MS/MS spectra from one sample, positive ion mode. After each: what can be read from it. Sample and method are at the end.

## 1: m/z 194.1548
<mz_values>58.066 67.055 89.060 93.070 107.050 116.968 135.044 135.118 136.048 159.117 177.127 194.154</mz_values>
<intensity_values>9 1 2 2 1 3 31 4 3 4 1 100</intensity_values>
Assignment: C12H20NO+; most likely C12H19NO as [M+H]+. No structure assigned. Retention 10.2 min.

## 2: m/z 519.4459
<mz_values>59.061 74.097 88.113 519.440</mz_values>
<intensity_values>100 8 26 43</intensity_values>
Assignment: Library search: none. No formula scored well. Low-mass fragments fit 88.113 C5H14N+, 74.097 C4H12N+, 59.061 C2H7N2+. Retention 10.3 min.

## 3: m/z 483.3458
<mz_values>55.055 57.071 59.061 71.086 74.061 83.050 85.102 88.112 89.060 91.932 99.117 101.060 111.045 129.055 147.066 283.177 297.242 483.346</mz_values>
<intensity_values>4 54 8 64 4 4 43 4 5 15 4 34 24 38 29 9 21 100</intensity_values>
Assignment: Tentatively 2-O-(8-methylnonyl) 1-O-undecyl benzene-1,2-dicarboxylate, CCCCCCCCCCCOC(=O)c1ccccc1C(=O)OCCCCCCCC(C)C or a related isomer (C29H48O4, [M+Na]+). This ion alone may not settle the call. Retention 10.3 min.
Assigned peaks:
- 55.055 C4H7+
- 57.071 C4H9+
- 71.086 C5H11+
- 83.050 C5H7O+
- 85.102 C6H13+
- 99.117 C7H15+
- 101.060 C5H9O2+
- 111.045 C6H7O2+
- 129.055 C6H9O3+
- 147.066 C6H11O4+
- 483.346 C29H48NaO4+ precursor

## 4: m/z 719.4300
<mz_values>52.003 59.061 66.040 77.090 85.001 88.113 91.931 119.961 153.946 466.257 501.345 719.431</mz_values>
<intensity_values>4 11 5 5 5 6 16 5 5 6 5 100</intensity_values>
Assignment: Ion formula probably C42H64KO7+. This ion alone may not settle the call. Retention 10.3 min.

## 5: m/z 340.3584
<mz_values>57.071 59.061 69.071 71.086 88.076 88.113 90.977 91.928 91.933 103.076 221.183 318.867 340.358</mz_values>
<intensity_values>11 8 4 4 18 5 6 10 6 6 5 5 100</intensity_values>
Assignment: C22H46NO+; most likely C22H45NO as [M+H]+. No structure assigned. Retention 10.3 min.

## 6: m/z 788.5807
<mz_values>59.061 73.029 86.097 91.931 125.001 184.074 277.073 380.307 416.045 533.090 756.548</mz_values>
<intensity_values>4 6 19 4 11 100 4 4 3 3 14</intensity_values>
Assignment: Ion formula probably C43H83NO9P+. Retention 10.3 min.
Assigned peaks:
- 73.029 C3H5O2+
- 86.097 C5H12N+
- 125.001 C2H6O4P+
- 184.074 C5H15NO4P+

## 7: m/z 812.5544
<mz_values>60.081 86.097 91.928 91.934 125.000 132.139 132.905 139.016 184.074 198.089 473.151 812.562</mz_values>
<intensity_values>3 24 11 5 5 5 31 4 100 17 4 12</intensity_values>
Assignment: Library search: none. No formula scored well. Low-mass fragments fit 132.139 C7H18NO+, 86.097 C5H12N+. Retention 10.3 min.

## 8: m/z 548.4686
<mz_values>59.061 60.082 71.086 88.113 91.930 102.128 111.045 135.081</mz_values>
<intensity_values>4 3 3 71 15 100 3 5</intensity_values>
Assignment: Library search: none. Candidate ion formulas, none certain: C34H62NO4+ (63% of fragment height). Low-mass fragments fit 102.128 C6H16N+, 88.113 C5H14N+. Retention 10.4 min.

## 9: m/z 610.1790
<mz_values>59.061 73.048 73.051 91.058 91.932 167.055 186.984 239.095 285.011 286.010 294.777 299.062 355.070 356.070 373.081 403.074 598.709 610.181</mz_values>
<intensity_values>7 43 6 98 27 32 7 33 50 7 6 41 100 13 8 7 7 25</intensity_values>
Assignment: Likely siloxane background ion. Retention 10.5 min.

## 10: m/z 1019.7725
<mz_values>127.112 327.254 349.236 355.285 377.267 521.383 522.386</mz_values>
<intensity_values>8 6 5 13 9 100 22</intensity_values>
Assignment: Ion formula C58H108NaO12+; adduct and structure open. Some main peaks are unassigned, so the spectrum may be mixed. Retention 10.6 min.

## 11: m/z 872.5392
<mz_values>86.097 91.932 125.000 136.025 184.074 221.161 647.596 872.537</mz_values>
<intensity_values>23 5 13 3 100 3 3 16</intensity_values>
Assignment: Ion formula probably C47H80NNaO10P+. This ion alone may not settle the call. Retention 10.6 min.
Assigned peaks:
- 86.097 C5H12N+
- 872.537 C47H80NNaO10P+ precursor

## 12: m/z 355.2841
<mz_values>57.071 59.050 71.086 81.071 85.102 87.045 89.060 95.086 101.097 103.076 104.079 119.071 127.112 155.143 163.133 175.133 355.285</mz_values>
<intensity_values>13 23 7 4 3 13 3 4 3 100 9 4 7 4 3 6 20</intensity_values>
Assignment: Ion formula C21H39O4+; adduct and structure open. A better scan would help confirm this. Retention 10.6 min.
Assigned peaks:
- 57.071 C4H9+
- 59.050 C3H7O+
- 71.086 C5H11+
- 87.045 C4H7O2+
- 95.086 C7H11+
- 103.076 C5H11O2+
- 119.071 C5H11O3+
- 127.112 C8H15O+
- 175.133 C9H19O3+
- 355.285 C21H39O4+ precursor

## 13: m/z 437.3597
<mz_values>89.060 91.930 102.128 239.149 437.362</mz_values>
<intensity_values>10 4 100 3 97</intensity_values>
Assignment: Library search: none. No formula scored well. Low-mass fragments fit 102.128 C6H16N+, 89.060 C4H9O2+. Retention 10.7 min.

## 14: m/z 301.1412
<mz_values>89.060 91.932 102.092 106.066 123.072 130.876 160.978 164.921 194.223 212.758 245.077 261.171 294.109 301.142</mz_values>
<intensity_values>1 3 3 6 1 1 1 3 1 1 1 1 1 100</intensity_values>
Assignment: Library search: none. No formula scored well. Low-mass fragments fit 106.066 C7H8N+, 89.060 C4H9O2+. Retention 10.7 min.

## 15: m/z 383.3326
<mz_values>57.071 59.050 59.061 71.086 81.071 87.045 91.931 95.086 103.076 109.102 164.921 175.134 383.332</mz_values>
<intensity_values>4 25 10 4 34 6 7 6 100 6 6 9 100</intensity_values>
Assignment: Ion formula probably C27H43O+. This spectrum alone may not be enough to confirm it. Retention 10.8 min.

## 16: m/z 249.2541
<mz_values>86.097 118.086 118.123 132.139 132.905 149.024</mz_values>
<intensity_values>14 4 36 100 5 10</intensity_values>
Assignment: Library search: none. No formula scored well. Low-mass fragments fit 132.139 C7H18NO+, 118.123 C6H16NO+. Retention 10.8 min.

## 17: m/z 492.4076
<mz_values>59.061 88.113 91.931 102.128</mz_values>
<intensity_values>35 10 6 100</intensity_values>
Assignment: Ion formula probably C30H54NO4+. Retention 10.8 min.
Assigned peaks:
- 88.113 C5H14N+
- 102.128 C6H16N+

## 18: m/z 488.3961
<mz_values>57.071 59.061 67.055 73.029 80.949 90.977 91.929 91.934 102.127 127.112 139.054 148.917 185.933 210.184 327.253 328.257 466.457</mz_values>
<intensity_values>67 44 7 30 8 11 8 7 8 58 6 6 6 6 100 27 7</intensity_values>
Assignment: Ion formula probably C27H54NO6+. Retention 10.8 min.
Assigned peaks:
- 57.071 C4H9+
- 67.055 C5H7+
- 73.029 C3H5O2+
- 127.112 C8H15O+
- 139.054 C11H7+
- 327.253 C19H35O4+

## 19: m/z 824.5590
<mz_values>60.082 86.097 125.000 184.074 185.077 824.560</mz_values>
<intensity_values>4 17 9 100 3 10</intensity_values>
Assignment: Tentatively the lipid PC 36:2 (C44H84NO8P, [M+K]+). This ion alone may not settle the call. Retention 10.8 min.
Assigned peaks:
- 86.097 C5H12N+
- 824.560 C44H84KNO8P+ precursor

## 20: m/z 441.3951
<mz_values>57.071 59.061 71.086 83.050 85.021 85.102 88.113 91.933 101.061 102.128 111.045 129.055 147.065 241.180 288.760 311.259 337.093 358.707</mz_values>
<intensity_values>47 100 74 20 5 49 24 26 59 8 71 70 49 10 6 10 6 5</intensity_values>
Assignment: C27H53O4+; most likely C27H52O4 as [M+H]+. No structure assigned. Class: Fatty Acyls. Retention 10.8 min.
Structure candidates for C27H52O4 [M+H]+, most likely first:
- CCCCCCCCCCCCCOC(=O)CCCCC(=O)OCCCCCCCC (in silico) (14%)
- not listed (86%)
Assigned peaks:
- 57.071 C4H9+
- 71.086 C5H11+
- 83.050 C5H7O+
- 85.102 C6H13+
- 101.061 C5H9O2+
- 111.045 C6H7O2+
- 129.055 C6H9O3+
- 147.065 C6H11O4+
- 241.180 C14H25O3+
- 311.259 C19H35O3+

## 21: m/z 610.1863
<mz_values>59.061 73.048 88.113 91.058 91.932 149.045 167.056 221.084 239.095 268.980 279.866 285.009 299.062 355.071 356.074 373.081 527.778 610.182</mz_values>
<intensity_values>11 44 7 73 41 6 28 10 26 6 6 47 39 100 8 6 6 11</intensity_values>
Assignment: Likely siloxane background ion. Retention 10.8 min.

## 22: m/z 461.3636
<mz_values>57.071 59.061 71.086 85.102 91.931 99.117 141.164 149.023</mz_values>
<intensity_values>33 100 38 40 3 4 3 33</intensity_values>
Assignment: Ion formula C29H49O4+; adduct and structure open. Class: Benzene and substituted derivatives. Retention 10.9 min.
Assigned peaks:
- 57.071 C4H9+
- 71.086 C5H11+
- 85.102 C6H13+
- 99.117 C7H15+
- 149.023 C8H5O3+

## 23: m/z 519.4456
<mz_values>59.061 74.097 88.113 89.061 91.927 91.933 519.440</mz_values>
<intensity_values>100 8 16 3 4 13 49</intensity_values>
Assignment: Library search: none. No formula scored well. Low-mass fragments fit 88.113 C5H14N+, 74.097 C4H12N+, 59.061 C2H7N2+. Retention 10.9 min.

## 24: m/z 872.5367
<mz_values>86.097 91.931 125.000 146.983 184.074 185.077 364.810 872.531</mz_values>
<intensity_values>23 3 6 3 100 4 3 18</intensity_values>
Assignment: Ion formula probably C47H80NNaO10P+. This ion alone may not settle the call. Retention 10.9 min.
Assigned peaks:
- 86.097 C5H12N+

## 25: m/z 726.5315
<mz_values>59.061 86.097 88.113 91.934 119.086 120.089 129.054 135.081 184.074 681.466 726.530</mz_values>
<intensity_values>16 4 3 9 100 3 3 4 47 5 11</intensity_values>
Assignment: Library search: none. No formula scored well. Low-mass fragments fit 119.086 C9H11+, 59.061 C2H7N2+. Retention 11.2 min.

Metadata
Organism: Homo sapiens
Instrument: Q-Exactive
Preparation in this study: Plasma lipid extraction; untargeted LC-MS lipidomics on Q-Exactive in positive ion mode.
Material: plasma
Method: positive mode LC-MS, Q-Exactive
Clinical group: early-stage lung cancer
Project: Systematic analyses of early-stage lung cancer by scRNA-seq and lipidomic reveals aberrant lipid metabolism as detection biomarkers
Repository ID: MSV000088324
